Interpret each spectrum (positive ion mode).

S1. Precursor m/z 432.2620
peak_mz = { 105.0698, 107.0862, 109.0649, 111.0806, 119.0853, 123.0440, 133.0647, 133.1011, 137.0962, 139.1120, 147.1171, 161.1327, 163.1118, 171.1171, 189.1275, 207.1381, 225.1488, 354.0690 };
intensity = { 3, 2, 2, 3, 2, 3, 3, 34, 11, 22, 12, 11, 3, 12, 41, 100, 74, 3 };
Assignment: Formula candidates: C21H38NO8+ (score 0.17, explains 93%). Low-mass fragments fit 171.1171 C13H15+, 161.1327 C12H17+, 147.1171 C11H15+, 139.1120 C9H15O+, 133.1011 C10H13+. It comes off at 2.3 min.

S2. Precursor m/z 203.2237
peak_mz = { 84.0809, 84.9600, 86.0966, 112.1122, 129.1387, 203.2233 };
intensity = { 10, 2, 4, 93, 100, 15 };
ann = ["C5H10N+ (C5H17N3 lost)", "", "C5H12N+ (C5H15N3 lost)", "", "C7H17N2+ (C3H10N2 lost)", "precursor"]
Assignment: Ion C10H27N4+, likely [M+H]+ of C10H26N4; structure open. Class: Organonitrogen compounds. Confidence 0.99. It comes off at 0.9 min.
Ranked candidates for C10H26N4 [M+H]+: 30% Spermine, NCCCNCCCCNCCCN; 70% none of these

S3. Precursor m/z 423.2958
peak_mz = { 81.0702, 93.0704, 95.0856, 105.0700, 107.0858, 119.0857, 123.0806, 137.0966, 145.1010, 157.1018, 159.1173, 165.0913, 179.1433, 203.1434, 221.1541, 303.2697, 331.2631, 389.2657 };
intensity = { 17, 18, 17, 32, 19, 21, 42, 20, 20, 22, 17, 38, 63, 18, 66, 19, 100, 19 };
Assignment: Low-mass fragments fit 159.1173 C12H15+, 157.1018 C12H13+, 145.1010 C11H13+, 137.0966 C9H13O+, 123.0806 C8H11O+, 119.0857 C9H11+, 107.0858 C8H11+, 105.0700 C8H9+, 95.0856 C7H11+, 93.0704 C7H9+, 81.0702 C6H9+. It comes off at 5.3 min.

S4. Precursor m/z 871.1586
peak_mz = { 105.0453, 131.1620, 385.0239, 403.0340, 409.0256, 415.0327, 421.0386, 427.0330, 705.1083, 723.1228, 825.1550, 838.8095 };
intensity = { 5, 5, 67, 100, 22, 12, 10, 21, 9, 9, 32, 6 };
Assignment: Neutral losses: CH2O2 to 825.1550. Low-mass fragments fit 105.0453 C6H5N2+. It comes off at 2.4 min.

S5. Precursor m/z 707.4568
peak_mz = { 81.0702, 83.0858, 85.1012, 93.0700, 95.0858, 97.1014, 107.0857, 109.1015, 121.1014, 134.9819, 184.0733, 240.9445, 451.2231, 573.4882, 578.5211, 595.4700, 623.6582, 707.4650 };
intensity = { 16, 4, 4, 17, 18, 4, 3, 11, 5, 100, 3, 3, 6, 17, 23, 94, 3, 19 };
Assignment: Low-mass fragments fit 109.1015 C8H13+, 95.0858 C7H11+, 93.0700 C7H9+, 81.0702 C6H9+. It comes off at 5.2 min.

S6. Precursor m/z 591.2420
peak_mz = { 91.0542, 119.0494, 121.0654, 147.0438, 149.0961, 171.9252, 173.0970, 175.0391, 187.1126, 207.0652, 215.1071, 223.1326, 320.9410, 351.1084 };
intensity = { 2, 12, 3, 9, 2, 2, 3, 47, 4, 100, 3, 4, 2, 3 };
ann = ["", "C8H7O+", "", "C9H7O2+", "", "", "", "C10H7O3+", "", "C11H11O4+", "", "C13H19O3+", "", ""]
Assignment: Tentative composition C30H39O12+. Another ion of the same compound would help confirm this. Confidence 0.63. It comes off at 3.0 min.

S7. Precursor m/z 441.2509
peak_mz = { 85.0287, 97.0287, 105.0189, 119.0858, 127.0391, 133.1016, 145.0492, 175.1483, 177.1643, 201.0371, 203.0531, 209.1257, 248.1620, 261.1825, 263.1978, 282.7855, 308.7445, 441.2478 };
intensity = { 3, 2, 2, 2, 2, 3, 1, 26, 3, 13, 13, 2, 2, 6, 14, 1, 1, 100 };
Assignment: Low-mass fragments fit 133.1016 C10H13+, 119.0858 C9H11+, 105.0189 C3H5O4+, 97.0287 C5H5O2+, 85.0287 C4H5O2+. It comes off at 2.8 min.

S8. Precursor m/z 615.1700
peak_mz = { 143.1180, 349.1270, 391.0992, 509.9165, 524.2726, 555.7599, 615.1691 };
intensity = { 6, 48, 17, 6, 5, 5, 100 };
ann = ["", "", "C17H20NaO9+", "", "", "", "precursor"]
Assignment: Tentative composition C28H32NaO14+. Confidence 0.78. It comes off at 2.8 min.
Ranked candidates for C28H32O14 [M+Na]+: 13% Disinapoyl Hexoside, COc1cc(C=CC(=O)OC2OC(CO)C(O)C(O)C2OC(=O)C=Cc2cc(OC)c(O)c(OC)c2)cc(OC)c1O; 87% none of these

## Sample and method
Species: Cucumis melo (melon)
Instrument: Q Exactive
Time: 5 days
Treatment: Bacillus subtilis 3610 alone
Material: leaves
Title: bacterized leaves
